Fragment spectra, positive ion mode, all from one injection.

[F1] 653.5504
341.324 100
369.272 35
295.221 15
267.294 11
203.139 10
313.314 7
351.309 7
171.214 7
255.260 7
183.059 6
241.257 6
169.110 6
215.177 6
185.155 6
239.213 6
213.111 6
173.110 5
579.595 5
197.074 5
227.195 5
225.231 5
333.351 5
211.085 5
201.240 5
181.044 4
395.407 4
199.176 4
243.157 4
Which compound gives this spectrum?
Composition C43H73O4+; not identified further. A better scan would help confirm this. Much of the strong signal is not assigned to this ion. Eluted at 48.7 min.

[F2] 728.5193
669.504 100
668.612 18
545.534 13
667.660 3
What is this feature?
Ion C38H76NNaO8P+, likely [M+Na]+ of C38H76NO8P; structure open. A better scan would help confirm this. Eluted at 49.5 min.

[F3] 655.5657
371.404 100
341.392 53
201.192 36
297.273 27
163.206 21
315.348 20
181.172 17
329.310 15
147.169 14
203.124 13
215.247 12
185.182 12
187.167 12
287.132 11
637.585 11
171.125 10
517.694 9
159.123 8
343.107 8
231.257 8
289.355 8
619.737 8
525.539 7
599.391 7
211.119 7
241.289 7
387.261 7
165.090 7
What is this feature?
Composition C43H75O4+; not identified further. A better scan would help confirm this. Eluted at 49.8 min.

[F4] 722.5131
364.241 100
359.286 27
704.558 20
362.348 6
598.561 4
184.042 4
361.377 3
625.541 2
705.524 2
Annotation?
Composition C41H73NO7P+; not identified further. A better scan would help confirm this. Eluted at 51.1 min.

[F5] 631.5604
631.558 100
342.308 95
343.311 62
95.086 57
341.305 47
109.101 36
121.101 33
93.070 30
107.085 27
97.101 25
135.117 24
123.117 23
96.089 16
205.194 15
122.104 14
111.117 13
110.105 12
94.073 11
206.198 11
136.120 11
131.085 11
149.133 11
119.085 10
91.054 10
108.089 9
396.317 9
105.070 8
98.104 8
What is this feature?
Low-mass fragments fit 149.133 C11H17+, 135.117 C10H15+, 131.085 C10H11+, 123.117 C9H15+, 121.101 C9H13+, 119.085 C9H11+, 111.117 C8H15+, 109.101 C8H13+, 107.085 C8H11+, 105.070 C8H9+, 97.101 C7H13+, 95.086 C7H11+, 93.070 C7H9+, 91.054 C7H7+. Eluted at 49.9 min.

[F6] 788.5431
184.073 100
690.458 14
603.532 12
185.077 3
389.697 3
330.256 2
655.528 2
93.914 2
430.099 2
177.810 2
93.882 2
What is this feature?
Probably PS 36:2, C42H78NO10P, as [M+H]+. Eluted at 49.8 min.
Peaks: 184.073 C5H15NO4P+; 603.532 C39H71O4+ (loss of C3H8NO6P)

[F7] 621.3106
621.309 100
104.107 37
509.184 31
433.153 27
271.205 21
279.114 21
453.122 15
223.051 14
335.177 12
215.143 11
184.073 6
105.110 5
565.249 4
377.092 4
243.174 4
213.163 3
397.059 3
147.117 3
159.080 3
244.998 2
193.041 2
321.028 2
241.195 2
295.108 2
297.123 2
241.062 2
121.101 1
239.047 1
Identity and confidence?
Best ion formula, uncertain: C33H51O7P2+. Eluted at 49.2 min.
Peaks: 147.117 C11H15+; 159.080 C11H11O+; 184.073 C9H12O4+•; 213.163 C16H21+; 215.143 C15H19O+; 223.051 C11H12O3P+; 241.062 C11H14O4P+; 241.195 C18H25+; 243.174 C17H23O+; 244.998 C5H11O7P2+; 271.205 C19H27O+; 279.114 C15H20O3P+; 295.108 C15H20O4P+; 321.028 C11H15O7P2+; 335.177 C19H28O3P+; 377.092 C15H23O7P2+; 397.059 C17H19O7P2+; 433.153 C19H31O7P2+ (loss of C14H20); 453.122 C21H27O7P2+ (loss of C12H24); 509.184 C25H35O7P2+ (loss of C8H16); 565.249 C29H43O7P2+ (loss of C4H8); 621.309 C33H51O7P2+ precursor

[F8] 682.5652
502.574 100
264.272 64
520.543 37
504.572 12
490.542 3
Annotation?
Best ion formula, uncertain: C40H76NO7+. A better scan would help confirm this. Much of the strong signal is not assigned to this ion. Eluted at 49.9 min.

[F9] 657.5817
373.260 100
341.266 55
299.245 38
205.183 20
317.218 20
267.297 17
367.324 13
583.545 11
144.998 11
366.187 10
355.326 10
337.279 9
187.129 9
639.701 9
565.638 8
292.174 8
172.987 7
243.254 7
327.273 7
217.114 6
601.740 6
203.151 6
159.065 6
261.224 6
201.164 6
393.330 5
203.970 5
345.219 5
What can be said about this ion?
Composition C43H77O4+; not identified further. A better scan would help confirm this. Eluted at 52.4 min.

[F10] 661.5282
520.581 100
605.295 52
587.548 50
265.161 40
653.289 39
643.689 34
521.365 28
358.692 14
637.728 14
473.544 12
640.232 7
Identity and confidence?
Composition C36H74N2O6P+; not identified further. A better scan would help confirm this. Eluted at 49.2 min.

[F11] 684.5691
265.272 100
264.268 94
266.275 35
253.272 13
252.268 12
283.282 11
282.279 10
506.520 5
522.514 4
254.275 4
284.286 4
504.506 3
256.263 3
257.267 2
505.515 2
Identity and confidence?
Best ion formula, uncertain: C40H79NO5P+. Another ion of the same compound would help confirm this. Much of the strong signal is not assigned to this ion. Eluted at 50.1 min.

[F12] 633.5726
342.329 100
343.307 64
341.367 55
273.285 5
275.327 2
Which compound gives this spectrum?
Best ion formula, uncertain: C41H75O4+. The selected precursor is its M+2 isotope peak. Eluted at 52.0 min.

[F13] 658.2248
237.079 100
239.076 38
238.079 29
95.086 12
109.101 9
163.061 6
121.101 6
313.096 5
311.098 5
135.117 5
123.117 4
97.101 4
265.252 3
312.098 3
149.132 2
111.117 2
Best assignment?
Low-mass fragments fit 121.101 C9H13+, 109.101 C8H13+, 95.086 C7H11+. Tentative formulas, best first: C31H36N3O13+ (100% of fragment height). Eluted at 51.3 min.

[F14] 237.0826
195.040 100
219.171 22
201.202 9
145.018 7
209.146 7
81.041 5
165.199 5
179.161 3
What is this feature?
Probably not a sample metabolite as such: calcium adduct ion, CaC8H21O3S+. A better scan would help confirm this. Eluted at 51.7 min.

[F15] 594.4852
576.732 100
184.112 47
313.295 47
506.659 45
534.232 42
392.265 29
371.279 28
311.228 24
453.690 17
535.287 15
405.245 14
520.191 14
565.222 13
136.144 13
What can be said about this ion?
Composition C32H69NO6P+; not identified further. A better scan would help confirm this. Eluted at 49.1 min.

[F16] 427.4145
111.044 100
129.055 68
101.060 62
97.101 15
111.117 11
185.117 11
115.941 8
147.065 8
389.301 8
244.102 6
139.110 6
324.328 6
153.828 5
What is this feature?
Best ion formula, uncertain: C27H55O3+. Eluted at 49.7 min.

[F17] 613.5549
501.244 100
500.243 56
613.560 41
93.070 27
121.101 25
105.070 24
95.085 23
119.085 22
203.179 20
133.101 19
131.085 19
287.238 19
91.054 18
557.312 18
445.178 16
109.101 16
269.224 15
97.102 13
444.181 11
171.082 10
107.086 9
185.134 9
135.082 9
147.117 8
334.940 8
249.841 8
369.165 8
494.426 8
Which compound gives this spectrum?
Best ion formula, uncertain: C41H73O3+. Eluted at 49.3 min.
Peaks: 91.054 C7H7+; 93.070 C7H9+; 95.085 C7H11+; 97.102 C7H13+; 105.070 C8H9+; 107.086 C8H11+; 109.101 C8H13+; 119.085 C9H11+; 121.101 C9H13+; 131.085 C10H11+; 133.101 C10H13+; 147.117 C11H15+; 203.179 C15H23+; 287.238 C20H31O+; 613.560 C41H73O3+ precursor
Structure candidates for C41H72O3 [M+H]+, most likely first: CCCCCC=CCC=CCC=CCC=CCCCC(=O)OC(=O)CCCCCCCCCCCCCCCCCCCC (in silico) 0.09; CCCCCC=CCC=CCC=CCC=CCCCC(=O)OCC(=O)CCCCCCCCCCCCCCCCCCC (in silico) 0.03; CCCCCC=CCC=CCC=CCC=CCCCC(=O)OCCCCCCCCCCCCCCCCCCCCC=O (in silico) 0.03; other 0.85

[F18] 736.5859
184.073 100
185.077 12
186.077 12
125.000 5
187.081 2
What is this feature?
A weak lead: PC O-32:0;O, C40H82NO8P, [M+H]+. Eluted at 50.8 min.
Peaks: 125.000 C2H6O4P+; 184.073 C5H15NO4P+

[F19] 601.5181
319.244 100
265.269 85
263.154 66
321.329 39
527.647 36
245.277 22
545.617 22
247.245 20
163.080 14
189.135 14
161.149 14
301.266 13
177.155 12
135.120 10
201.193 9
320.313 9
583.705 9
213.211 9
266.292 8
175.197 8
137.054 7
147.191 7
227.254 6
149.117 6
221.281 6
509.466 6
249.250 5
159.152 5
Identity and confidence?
Best ion formula, uncertain: C39H69O4+. A better scan would help confirm this. Eluted at 52.5 min.

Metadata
Organism or sample type: Homo sapiens
Instrument: LTQ Orbitrap Velos
This injection: method: lipidomics LC-MS/MS, positive mode, C18 column, LTQ Orbitrap Velos; treatment: pandemic H1N1 influenza virus (Cal04); extract: MPLEx chloroform/methanol, organic phase (lipids); time: 0 h; material: cultured lung cells, lipid extract; strain: Calu-3
Study: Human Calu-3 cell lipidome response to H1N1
Keywords: omics, lipidomics, H7N9
Accession: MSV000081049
